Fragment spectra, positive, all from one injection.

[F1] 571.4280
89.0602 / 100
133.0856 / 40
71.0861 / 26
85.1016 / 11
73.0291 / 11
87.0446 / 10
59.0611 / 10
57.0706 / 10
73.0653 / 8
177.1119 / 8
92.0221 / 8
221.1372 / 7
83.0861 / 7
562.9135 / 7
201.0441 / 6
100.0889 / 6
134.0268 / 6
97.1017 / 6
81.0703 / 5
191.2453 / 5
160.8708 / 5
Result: Fragments with one fitting formula: 97.1017 C7H13+, 89.0602 C4H9O2+, 87.0446 C4H7O2+, 85.1016 C6H13+, 83.0861 C6H11+, 81.0703 C6H9+, 73.0653 C4H9O+, 73.0291 C3H5O2+, 71.0861 C5H11+. Retention time: 6.6 min.

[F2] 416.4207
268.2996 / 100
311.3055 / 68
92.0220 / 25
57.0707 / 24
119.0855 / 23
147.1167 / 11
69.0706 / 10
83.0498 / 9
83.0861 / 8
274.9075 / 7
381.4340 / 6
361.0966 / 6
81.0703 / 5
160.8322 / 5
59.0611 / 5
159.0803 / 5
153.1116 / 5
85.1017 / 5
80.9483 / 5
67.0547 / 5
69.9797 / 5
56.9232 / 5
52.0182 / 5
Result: Fragments with one fitting formula: 147.1167 C11H15+, 119.0855 C9H11+, 85.1017 C6H13+, 83.0861 C6H11+, 83.0498 C5H7O+, 81.0703 C6H9+, 69.0706 C5H9+. Retention time: 6.7 min.

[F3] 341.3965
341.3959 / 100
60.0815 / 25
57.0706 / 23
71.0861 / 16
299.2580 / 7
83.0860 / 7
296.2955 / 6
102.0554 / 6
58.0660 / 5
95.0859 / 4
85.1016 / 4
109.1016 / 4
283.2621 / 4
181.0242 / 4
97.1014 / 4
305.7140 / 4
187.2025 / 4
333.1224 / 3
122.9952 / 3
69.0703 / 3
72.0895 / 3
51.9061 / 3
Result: Fragments with one fitting formula: 109.1016 C8H13+, 102.0554 C4H8NO2+, 97.1014 C7H13+, 95.0859 C7H11+, 85.1016 C6H13+, 83.0860 C6H11+, 71.0861 C5H11+, 69.0703 C5H9+, 57.0706 C4H9+. Retention time: 6.7 min.

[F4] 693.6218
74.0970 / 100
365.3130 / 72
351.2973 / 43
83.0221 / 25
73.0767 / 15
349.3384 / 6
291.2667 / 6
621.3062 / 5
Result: Fragments with one fitting formula: 74.0970 C4H12N+, 73.0767 C3H9N2+. Retention time: 7.1 min.

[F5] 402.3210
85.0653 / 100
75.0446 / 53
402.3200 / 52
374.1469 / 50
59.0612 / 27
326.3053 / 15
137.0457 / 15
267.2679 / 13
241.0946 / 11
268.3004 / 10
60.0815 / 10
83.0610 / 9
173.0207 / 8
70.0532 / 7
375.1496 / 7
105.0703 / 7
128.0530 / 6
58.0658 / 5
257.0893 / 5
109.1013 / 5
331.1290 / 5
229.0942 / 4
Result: Fragments with one fitting formula: 137.0457 C5H5N4O+, 109.1013 C8H13+, 105.0703 C8H9+, 85.0653 C5H9O+, 83.0610 C4H7N2+, 75.0446 C3H7O2+, 60.0815 C3H10N+, 58.0658 C3H8N+. Retention time: 7.1 min.

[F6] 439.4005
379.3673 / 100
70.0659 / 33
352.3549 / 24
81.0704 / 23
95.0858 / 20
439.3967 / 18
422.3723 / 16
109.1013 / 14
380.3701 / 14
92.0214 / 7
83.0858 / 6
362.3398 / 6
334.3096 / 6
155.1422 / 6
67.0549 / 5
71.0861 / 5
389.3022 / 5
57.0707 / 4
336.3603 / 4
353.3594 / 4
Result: Fragments with one fitting formula: 109.1013 C8H13+, 95.0858 C7H11+, 83.0858 C6H11+, 81.0704 C6H9+, 71.0861 C5H11+, 67.0549 C5H7+. Retention time: 7.1 min.

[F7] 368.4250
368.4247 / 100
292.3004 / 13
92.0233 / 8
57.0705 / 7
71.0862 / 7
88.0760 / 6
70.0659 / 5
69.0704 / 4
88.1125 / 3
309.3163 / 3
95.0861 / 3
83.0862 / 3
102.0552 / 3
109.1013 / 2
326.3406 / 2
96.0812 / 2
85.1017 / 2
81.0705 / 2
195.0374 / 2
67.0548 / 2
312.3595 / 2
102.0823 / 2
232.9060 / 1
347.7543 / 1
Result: Composition C25H54N+; not identified further. A better scan would help confirm this. Retention time: 7.3 min.

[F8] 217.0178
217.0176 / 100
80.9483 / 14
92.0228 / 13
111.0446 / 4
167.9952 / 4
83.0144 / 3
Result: Reads as inorganic or metal-containing ion. A better scan would help confirm this. (p = 0.78). Retention time: 7.4 min.

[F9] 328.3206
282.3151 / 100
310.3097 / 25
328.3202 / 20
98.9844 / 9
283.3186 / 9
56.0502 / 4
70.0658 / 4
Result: Composition C20H42NO2+; not identified further. Retention time: 7.7 min.

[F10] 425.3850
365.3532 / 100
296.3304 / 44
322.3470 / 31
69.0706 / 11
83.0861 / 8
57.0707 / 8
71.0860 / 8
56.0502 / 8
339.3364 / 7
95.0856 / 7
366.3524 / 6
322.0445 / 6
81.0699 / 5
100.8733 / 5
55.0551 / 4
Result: Fragments with one fitting formula: 95.0856 C7H11+, 83.0861 C6H11+, 81.0699 C6H9+, 71.0860 C5H11+, 69.0706 C5H9+. Retention time: 7.7 min.

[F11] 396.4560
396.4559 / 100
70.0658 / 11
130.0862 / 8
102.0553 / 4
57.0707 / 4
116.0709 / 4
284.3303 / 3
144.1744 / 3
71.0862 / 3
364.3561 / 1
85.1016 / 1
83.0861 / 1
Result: C27H58N+; most likely C27H57N as [M+H]+. No structure assigned. Retention time: 8.0 min.

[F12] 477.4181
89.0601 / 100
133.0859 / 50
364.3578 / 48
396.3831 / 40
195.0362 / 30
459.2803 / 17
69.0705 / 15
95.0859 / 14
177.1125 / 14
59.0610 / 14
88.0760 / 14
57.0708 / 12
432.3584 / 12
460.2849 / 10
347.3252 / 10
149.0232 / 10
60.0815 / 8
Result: Fragments with one fitting formula: 133.0859 C6H13O3+, 95.0859 C7H11+, 89.0601 C4H9O2+, 88.0760 C4H10NO+, 69.0705 C5H9+, 59.0610 C2H7N2+. Retention time: 8.0 min.

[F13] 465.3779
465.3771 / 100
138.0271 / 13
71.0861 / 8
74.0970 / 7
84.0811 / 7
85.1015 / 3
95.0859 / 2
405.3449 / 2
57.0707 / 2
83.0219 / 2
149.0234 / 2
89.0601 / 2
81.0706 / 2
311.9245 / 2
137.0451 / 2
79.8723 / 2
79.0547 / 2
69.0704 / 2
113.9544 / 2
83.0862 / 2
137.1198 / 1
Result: Fragments with one fitting formula: 95.0859 C7H11+, 89.0601 C4H9O2+, 85.1015 C6H13+, 84.0811 C5H10N+, 83.0862 C6H11+, 79.0547 C6H7+, 74.0970 C4H12N+, 71.0861 C5H11+, 69.0704 C5H9+. Retention time: 8.0 min.

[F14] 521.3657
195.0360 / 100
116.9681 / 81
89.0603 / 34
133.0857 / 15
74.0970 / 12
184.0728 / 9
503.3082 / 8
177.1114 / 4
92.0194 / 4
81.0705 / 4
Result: Fragments with one fitting formula: 89.0603 C4H9O2+, 74.0970 C4H12N+. Retention time: 8.1 min.

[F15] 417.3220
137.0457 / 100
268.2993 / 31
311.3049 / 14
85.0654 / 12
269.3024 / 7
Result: Fragments with one fitting formula: 137.0457 C5H5N4O+, 85.0654 C5H9O+. Retention time: 8.1 min.

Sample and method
Sample origin: Homo sapiens
Instrument: Q-Exactive MS
Study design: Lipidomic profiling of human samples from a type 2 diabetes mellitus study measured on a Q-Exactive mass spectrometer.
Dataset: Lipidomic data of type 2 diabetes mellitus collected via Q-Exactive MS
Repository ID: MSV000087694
